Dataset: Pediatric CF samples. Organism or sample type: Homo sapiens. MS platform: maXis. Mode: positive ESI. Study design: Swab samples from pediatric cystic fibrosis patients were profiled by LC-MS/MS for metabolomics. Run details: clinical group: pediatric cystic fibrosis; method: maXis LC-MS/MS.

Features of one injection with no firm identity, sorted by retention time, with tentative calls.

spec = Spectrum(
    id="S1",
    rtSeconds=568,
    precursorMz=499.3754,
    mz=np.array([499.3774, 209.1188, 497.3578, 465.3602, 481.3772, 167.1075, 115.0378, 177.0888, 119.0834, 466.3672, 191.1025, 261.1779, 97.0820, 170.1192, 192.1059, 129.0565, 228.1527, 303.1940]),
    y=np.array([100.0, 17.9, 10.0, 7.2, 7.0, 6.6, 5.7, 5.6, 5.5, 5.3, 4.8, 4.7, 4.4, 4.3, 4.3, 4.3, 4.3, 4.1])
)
Ion formula probably C30H52NaO4+.

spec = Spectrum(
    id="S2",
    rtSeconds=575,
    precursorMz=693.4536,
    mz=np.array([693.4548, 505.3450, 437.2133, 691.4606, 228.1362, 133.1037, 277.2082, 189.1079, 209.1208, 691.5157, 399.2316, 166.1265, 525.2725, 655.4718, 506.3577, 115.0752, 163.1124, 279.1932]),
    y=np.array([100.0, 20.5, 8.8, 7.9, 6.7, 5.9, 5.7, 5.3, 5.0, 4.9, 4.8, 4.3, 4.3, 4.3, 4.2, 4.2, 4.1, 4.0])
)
Ion formula probably C37H66NaO10+. This ion alone may not settle the call.

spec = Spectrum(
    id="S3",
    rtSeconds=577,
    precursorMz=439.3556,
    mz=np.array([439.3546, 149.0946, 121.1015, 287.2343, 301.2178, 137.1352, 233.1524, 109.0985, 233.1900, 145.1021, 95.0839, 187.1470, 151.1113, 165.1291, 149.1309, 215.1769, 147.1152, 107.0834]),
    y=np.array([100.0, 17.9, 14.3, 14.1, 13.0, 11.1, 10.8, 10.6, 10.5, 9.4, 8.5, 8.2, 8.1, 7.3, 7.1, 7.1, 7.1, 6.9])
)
Composition C30H47O2+; not identified further. This scan alone may not settle the call.

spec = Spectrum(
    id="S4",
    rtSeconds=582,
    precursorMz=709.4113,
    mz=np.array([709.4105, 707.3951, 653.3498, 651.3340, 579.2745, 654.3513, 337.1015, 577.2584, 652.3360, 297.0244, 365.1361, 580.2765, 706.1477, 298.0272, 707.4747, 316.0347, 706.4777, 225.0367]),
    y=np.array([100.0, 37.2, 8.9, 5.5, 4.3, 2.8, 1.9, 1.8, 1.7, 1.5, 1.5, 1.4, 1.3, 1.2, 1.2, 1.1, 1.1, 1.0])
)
Mass differences fit C4H8 to 653.3498.

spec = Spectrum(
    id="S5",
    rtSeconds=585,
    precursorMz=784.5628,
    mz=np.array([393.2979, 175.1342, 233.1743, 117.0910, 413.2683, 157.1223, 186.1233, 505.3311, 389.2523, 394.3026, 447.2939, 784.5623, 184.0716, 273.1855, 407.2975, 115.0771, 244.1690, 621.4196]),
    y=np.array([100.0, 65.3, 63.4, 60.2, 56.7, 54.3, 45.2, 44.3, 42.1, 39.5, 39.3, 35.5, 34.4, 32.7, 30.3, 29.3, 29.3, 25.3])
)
Low-mass fragments fit 157.1223 C9H17O2+, 117.0910 C6H13O2+.

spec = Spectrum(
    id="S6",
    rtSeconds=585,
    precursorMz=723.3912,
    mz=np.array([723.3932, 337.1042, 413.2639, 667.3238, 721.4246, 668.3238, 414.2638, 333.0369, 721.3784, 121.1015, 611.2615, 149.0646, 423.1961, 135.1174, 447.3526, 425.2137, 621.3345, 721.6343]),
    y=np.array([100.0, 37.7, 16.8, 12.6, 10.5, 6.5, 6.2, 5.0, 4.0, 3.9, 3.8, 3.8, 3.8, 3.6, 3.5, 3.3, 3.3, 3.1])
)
Low-mass fragments fit 121.1015 C9H13+.

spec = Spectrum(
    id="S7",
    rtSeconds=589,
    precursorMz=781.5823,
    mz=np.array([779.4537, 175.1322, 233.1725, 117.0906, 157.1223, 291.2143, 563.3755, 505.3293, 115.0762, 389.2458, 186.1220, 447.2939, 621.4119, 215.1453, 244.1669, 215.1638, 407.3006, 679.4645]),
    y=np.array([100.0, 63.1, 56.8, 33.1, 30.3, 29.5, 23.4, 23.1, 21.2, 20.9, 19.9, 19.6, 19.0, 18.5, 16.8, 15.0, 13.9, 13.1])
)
Low-mass fragments fit 157.1223 C9H17O2+.

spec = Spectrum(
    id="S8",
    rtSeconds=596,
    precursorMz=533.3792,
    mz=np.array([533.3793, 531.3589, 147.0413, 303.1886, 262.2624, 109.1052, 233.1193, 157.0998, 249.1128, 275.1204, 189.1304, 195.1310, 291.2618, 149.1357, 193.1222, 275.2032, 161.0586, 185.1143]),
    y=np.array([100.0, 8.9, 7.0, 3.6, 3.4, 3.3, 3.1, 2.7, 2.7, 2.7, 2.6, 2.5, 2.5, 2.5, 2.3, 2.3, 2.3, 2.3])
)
Ion formula probably C30H54NaO6+. This scan alone may not settle the call.

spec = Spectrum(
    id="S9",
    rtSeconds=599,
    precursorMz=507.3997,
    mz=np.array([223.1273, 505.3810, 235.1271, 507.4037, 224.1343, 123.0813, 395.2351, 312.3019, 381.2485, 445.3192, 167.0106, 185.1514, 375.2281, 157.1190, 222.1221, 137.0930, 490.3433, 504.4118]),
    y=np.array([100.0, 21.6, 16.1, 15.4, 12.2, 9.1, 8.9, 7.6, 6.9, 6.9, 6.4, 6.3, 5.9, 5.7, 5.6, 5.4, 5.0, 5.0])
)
Ion formula probably C29H56NaO5+. This scan alone may not settle the call. Much of the strong signal is not assigned to this ion.

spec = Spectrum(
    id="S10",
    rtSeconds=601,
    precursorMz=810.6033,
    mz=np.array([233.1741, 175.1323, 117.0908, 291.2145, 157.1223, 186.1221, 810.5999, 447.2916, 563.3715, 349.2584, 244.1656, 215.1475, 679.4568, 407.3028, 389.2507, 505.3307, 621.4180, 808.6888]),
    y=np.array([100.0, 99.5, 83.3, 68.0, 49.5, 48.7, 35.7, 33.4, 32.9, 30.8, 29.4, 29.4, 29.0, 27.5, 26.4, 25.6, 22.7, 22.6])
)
Low-mass fragments fit 157.1223 C9H17O2+, 117.0908 C6H13O2+.

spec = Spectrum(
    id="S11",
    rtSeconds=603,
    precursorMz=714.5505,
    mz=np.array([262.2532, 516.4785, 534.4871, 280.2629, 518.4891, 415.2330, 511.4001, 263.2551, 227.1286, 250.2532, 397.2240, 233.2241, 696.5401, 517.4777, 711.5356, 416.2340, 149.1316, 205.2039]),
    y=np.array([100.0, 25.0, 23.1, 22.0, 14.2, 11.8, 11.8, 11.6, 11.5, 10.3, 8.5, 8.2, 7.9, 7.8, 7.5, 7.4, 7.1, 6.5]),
    annotation=["C18H32N+", "C34H62NO2+", "C34H64NO3+", "C18H34NO+", "C34H64NO2+", "C21H35O8+", "C30H55O6+", "", "", "C17H32N+", "", "", "C40H74NO8+ (loss of H2O)", "C38H61+", "", "", "C11H17+", ""]
)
Tentatively the lipid HexCer 34:2;O3 (C40H75NO9, [M+H]+). (p = 0.90)

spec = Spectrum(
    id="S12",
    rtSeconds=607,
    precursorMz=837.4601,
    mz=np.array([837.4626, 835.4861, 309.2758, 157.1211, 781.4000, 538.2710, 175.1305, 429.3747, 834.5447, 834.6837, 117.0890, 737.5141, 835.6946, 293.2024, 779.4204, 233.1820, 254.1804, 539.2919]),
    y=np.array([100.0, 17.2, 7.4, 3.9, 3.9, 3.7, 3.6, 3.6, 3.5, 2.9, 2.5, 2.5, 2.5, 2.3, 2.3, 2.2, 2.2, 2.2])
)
Mass differences fit C4H8 to 781.4000.

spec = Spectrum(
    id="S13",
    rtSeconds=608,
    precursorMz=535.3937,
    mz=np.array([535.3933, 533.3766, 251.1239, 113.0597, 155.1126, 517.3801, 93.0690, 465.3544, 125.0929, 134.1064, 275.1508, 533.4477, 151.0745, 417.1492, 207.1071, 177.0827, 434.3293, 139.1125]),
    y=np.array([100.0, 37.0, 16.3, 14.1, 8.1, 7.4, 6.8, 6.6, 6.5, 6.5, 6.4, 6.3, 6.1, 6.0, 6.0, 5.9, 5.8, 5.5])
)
Low-mass fragments fit 113.0597 C6H9O2+, 93.0690 C7H9+.

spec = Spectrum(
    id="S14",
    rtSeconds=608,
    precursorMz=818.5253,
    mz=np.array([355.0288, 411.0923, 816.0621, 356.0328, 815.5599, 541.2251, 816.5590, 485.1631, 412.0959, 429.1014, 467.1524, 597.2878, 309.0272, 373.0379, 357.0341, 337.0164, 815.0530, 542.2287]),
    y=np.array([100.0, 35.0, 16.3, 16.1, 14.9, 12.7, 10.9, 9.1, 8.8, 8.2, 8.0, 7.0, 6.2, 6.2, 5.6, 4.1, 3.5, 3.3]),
    annotation=["C14H11O11+", "C18H19O11+", "", "", "", "", "", "", "", "C18H21O12+", "", "", "", "C14H13O12+", "", "C14H9O10+", "", ""]
)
Ion formula probably C42H76NO14+. This ion alone may not settle the call. (p = 0.80)

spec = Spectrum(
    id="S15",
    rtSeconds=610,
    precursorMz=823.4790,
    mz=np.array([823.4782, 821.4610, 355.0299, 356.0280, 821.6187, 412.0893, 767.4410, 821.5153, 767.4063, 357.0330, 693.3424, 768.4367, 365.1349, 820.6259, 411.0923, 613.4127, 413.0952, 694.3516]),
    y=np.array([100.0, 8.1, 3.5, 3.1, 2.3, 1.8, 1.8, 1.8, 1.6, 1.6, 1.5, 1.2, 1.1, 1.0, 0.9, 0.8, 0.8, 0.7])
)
Ion formula probably C42H72NaO14+.

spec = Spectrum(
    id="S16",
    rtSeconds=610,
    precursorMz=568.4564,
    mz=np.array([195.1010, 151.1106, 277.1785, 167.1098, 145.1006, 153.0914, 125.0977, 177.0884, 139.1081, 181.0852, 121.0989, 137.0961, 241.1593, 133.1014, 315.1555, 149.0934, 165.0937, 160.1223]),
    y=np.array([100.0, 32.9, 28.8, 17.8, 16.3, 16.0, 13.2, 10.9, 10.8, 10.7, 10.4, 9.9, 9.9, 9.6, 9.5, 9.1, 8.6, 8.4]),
    annotation=["C11H15O3+", "C10H15O+", "C17H25O3+", "", "C11H13+", "C9H13O2+", "", "", "", "C10H13O3+", "", "C9H13O+", "", "C10H13+", "", "", "", ""]
)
Ion C33H62NO6+, likely [M+NH4]+ of C33H58O6; structure open. This scan alone may not settle the call. (p = 0.90)

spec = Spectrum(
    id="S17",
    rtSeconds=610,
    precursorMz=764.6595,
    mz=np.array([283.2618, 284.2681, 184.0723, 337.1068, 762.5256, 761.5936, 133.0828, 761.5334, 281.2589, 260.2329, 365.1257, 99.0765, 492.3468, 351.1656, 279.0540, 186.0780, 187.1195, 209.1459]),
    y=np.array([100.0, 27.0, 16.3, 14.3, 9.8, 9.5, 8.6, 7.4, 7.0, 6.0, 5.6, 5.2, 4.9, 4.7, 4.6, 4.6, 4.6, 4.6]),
    annotation=["C18H35O2+", "", "C9H12O4+•", "", "", "", "", "", "", "", "", "", "", "", "", "", "", ""]
)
Ion formula probably C43H90NO9+. This scan alone may not settle the call. (p = 0.72).
Chance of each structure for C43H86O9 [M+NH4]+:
CCCCCCCCCCCCCCCC(=O)OCCOCCOCCOCCOCCOCCOCCOCCCCCCCCCCCCC: 0.34
something else: 0.66

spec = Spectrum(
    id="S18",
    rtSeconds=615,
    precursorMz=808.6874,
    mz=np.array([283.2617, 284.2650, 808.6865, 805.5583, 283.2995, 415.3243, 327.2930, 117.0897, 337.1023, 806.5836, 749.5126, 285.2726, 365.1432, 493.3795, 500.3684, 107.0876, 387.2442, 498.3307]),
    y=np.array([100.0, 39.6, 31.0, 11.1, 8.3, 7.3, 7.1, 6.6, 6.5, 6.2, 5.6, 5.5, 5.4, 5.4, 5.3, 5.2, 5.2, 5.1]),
    annotation=["C18H35O2+", "", "C45H94NO10+ (precursor)", "", "C19H39O+", "", "", "C6H13O2+", "", "", "", "", "", "", "", "", "", ""]
)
[M+NH4]+ of C45H90O10; a weak lead is CCCCCCCCCCCCCCCC(=O)OCCOCCOCCOCCOCCOCCOCCOCCOCCCCCCCCCCCCC or something close to it. This scan alone may not settle the call. (p = 0.68).
Chance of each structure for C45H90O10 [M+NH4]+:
CCCCCCCCCCCCCCCC(=O)OCCOCCOCCOCCOCCOCCOCCOCCOCCCCCCCCCCCCC: 0.68
something else: 0.32

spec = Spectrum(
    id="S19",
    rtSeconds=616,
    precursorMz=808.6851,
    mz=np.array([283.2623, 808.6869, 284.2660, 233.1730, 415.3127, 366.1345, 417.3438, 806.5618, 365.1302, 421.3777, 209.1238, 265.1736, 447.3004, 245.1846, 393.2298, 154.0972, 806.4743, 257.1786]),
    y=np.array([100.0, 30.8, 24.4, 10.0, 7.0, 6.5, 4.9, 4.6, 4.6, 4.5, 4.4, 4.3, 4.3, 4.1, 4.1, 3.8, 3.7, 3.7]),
    annotation=["C18H35O2+", "C45H94NO10+ (precursor)", "", "C12H25O4+", "", "", "", "", "", "", "", "", "", "", "", "", "", ""]
)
[M+NH4]+ of C45H90O10; a weak lead is CCCCCCCCCCCCCCCC(=O)OCCOCCOCCOCCOCCOCCOCCOCCOCCCCCCCCCCCCC or something close to it. This scan alone may not settle the call. (p = 0.70).
Chance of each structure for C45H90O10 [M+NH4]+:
CCCCCCCCCCCCCCCC(=O)OCCOCCOCCOCCOCCOCCOCCOCCOCCCCCCCCCCCCC: 0.70
something else: 0.30

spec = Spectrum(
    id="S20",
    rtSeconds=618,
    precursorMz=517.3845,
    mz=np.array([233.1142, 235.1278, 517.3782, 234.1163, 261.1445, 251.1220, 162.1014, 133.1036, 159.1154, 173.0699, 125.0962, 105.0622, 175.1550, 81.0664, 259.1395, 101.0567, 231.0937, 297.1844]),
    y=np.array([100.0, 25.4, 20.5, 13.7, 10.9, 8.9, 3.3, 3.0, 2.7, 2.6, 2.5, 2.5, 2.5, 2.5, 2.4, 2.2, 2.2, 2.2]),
    annotation=["C12H18NaO3+", "", "", "", "C14H22NaO3+", "", "", "", "", "", "", "", "", "", "", "", "", ""]
)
Ion formula probably C30H54NaO5+. This ion alone may not settle the call. (p = 0.73)

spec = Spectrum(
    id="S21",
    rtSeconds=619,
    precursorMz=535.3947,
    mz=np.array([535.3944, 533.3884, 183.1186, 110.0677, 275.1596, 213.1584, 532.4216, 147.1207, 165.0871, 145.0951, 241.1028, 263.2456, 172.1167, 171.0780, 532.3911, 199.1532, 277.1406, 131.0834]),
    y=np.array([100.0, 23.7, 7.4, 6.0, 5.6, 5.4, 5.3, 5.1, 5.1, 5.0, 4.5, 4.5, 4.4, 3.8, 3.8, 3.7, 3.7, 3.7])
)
Ion formula probably C30H56NaO6+. This ion alone may not settle the call.

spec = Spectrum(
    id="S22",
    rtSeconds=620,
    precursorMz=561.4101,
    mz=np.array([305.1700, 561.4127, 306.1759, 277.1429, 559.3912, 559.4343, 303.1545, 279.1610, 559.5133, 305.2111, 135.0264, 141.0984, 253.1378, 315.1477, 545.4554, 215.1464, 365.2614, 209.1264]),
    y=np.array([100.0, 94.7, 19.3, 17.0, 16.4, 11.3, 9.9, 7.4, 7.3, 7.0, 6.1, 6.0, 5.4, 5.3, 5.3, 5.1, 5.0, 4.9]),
    annotation=["C16H26NaO4+", "C32H58NaO6+ (precursor)", "", "C16H21O4+", "", "", "C16H24NaO4+", "", "", "C19H29O3+", "", "", "", "", "", "", "", ""]
)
Ion formula probably C32H58NaO6+. (p = 0.57)

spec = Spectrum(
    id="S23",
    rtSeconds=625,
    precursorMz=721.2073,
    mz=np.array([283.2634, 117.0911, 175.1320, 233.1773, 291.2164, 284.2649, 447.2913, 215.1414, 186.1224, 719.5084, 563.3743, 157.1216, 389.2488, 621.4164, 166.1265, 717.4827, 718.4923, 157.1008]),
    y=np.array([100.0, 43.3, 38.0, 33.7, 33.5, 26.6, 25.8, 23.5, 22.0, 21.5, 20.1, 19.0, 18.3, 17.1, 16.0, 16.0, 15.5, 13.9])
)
Low-mass fragments fit 157.1008 C12H13+, 117.0911 C6H13O2+.

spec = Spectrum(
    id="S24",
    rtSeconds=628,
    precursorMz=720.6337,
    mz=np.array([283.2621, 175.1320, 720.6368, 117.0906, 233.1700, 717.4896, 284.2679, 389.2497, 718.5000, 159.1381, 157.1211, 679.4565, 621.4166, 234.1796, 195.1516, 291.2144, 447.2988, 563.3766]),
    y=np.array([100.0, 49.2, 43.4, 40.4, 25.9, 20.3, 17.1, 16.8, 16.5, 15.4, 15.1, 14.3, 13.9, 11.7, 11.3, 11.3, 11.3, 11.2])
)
Low-mass fragments fit 159.1381 C9H19O2+.

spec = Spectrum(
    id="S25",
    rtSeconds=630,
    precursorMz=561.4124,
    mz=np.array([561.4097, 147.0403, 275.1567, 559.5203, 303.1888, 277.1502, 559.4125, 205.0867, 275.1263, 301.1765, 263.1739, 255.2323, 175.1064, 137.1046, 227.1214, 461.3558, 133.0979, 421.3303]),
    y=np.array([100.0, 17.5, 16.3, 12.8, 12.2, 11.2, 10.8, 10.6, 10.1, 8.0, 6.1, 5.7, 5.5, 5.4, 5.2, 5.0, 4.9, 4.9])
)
No annotation.
